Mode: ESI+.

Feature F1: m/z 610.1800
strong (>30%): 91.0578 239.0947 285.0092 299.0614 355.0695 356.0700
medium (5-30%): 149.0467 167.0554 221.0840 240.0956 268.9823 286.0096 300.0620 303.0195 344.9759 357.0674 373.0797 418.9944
Likely siloxane background ion. Retention time: 52 s.

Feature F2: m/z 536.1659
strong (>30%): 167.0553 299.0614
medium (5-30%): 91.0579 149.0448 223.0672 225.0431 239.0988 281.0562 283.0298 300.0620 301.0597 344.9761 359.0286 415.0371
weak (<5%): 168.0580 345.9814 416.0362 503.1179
Likely siloxane background ion. Retention time: 52 s.

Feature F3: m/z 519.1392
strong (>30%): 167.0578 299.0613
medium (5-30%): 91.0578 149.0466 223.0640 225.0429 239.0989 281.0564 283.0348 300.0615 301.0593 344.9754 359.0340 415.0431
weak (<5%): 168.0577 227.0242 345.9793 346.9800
Likely siloxane background ion. Retention time: 52 s.

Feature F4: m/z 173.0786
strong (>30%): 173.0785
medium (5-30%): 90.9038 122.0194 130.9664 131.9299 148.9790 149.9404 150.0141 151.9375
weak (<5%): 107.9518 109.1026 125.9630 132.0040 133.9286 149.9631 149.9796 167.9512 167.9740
Best ion formula, uncertain: C6H14NaO4+. This spectrum alone may not be enough to confirm it. Retention time: 52 s.

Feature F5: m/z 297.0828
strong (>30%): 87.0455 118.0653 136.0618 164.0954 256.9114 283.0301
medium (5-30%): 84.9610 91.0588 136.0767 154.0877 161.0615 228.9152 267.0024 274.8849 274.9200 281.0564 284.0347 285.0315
By mass alone: 118.0653 C8H8N+. Retention time: 53 s.

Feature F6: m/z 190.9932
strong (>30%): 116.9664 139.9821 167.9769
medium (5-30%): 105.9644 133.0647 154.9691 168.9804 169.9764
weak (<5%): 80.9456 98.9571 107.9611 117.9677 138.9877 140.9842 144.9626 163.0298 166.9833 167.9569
Likely inorganic or metal-containing ion. Retention time: 53 s.

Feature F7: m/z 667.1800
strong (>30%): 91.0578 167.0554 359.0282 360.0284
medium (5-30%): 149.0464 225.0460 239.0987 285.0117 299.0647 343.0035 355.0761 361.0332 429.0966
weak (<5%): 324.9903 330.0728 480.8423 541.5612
Likely siloxane background ion. Retention time: 54 s.

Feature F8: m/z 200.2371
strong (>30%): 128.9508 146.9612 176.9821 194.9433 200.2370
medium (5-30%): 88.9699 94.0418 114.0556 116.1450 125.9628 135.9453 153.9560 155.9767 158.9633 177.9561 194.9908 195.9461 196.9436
Likely inorganic or metal-containing ion. Retention time: 54 s.

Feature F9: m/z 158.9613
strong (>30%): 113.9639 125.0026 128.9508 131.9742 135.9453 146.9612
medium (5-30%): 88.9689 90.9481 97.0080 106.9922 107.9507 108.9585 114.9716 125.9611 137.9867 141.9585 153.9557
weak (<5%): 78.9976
Likely inorganic or metal-containing ion. Retention time: 55 s.

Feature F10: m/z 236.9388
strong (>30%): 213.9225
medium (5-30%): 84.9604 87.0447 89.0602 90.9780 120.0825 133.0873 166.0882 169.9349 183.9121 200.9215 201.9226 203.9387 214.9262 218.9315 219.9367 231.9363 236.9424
Likely inorganic or metal-containing ion. Retention time: 55 s.

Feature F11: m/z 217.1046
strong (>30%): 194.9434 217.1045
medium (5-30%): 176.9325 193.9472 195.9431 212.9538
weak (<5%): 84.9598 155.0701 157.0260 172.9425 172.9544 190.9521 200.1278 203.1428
Likely inorganic or metal-containing ion. Retention time: 56 s.

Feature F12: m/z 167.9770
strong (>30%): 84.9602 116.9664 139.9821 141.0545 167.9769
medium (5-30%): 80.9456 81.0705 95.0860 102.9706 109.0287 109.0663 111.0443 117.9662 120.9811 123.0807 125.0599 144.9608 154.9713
Likely inorganic or metal-containing ion. Retention time: 56 s.

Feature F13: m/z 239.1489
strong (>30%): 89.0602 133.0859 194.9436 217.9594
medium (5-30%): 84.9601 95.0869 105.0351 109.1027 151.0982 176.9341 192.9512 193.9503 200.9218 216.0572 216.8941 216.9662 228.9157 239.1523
[M+H]+ of C10H22O6; best candidate, uncertain: pentaethylene glycol, OCCOCCOCCOCCOCCO. Likely class: Organooxygen compounds. Retention time: 56 s.
Candidates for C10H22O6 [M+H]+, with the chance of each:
- pentaethylene glycol, OCCOCCOCCOCCOCCO (0.54)
- not listed (0.46)

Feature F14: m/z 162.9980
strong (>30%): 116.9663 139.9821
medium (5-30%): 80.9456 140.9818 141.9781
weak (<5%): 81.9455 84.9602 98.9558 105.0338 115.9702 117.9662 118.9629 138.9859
Likely inorganic or metal-containing ion. Retention time: 57 s.

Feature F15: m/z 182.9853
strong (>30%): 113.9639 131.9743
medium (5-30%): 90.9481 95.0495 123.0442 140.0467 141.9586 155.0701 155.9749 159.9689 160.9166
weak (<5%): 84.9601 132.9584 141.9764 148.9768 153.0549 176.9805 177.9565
Reads as iron adduct ion (FeC5H7N2O2+). Retention time: 57 s.

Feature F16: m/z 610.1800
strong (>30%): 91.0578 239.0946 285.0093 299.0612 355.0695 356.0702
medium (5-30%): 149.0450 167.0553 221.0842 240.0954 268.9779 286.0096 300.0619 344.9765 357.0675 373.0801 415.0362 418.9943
Likely siloxane background ion. Retention time: 57 s.

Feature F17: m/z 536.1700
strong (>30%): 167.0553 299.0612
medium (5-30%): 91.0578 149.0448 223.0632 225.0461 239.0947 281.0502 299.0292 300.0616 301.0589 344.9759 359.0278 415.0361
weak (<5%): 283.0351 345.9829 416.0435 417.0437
Likely siloxane background ion. Retention time: 57 s.

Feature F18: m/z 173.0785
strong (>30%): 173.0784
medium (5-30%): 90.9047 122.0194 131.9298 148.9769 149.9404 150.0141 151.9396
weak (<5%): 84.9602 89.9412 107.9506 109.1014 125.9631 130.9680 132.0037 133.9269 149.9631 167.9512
Best ion formula, uncertain: C6H14NaO4+. This spectrum alone may not be enough to confirm it. Retention time: 58 s.

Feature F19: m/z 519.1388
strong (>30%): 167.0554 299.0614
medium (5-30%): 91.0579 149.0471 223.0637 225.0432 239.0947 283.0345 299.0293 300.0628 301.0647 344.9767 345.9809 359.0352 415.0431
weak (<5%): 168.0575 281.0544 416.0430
Likely siloxane background ion. Retention time: 58 s.

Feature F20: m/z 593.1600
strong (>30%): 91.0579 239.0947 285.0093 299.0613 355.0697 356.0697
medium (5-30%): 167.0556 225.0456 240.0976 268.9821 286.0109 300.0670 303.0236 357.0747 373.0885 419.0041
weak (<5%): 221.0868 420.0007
Likely siloxane background ion. Retention time: 59 s.

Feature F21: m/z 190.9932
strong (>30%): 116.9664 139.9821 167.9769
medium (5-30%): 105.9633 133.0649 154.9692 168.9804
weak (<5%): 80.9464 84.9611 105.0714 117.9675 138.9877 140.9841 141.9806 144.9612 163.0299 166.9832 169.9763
Likely inorganic or metal-containing ion. Retention time: 59 s.

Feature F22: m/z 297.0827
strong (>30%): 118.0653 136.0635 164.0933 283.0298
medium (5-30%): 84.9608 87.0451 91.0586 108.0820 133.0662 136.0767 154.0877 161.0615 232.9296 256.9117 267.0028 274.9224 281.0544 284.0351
By mass alone: 87.0451 C4H7O2+. Retention time: 59 s.

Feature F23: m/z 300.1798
strong (>30%): 138.0913 300.1804
medium (5-30%): 86.0977 89.0604 94.0656 120.0818 133.0874 156.1043 158.1195
weak (<5%): 84.9609 87.8623 177.1138 185.1673 186.0391 265.1468 278.8994 283.1786
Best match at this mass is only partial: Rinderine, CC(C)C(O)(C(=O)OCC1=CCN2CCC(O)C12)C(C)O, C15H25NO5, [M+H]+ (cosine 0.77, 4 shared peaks). Candidate ion formulas, none certain: C15H26NO5+ (score 0.55, explains 50%). By mass alone: 120.0818 C8H10N+, 94.0656 C6H8N+, 89.0604 C4H9O2+. Often a marker: 89.0604 (polyethylene glycol unit); isomers are possible. Retention time: 60 s.

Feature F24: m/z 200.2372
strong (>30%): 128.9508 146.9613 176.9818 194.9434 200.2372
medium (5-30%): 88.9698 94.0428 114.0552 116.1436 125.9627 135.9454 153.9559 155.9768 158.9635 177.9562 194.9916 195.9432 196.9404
Likely inorganic or metal-containing ion. Retention time: 60 s.

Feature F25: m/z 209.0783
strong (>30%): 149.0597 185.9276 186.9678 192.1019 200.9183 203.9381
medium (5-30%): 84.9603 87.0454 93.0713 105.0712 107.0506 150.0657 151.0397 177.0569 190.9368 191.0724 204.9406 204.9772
Best ion formula, uncertain: C9H14NaO4+. This spectrum alone may not be enough to confirm it. Much of the strong signal is not assigned to this ion. Retention time: 60 s.

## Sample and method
Study organism: Homo sapiens
MS platform: Q Exactive
Preparation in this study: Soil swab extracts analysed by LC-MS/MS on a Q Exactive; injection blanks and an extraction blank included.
Study design: Soil collected beneath the left hip of two human corpses in a forensic decomposition study was sampled at multiple time points after placement. The design follows soil metabolite changes over days of decomposition, including before and after rupture.
Treatment: corpse decomposition
Setting: pine forest
Time: 6 days since placement
Health: post rupture
Material: soil beneath corpse left hip
Data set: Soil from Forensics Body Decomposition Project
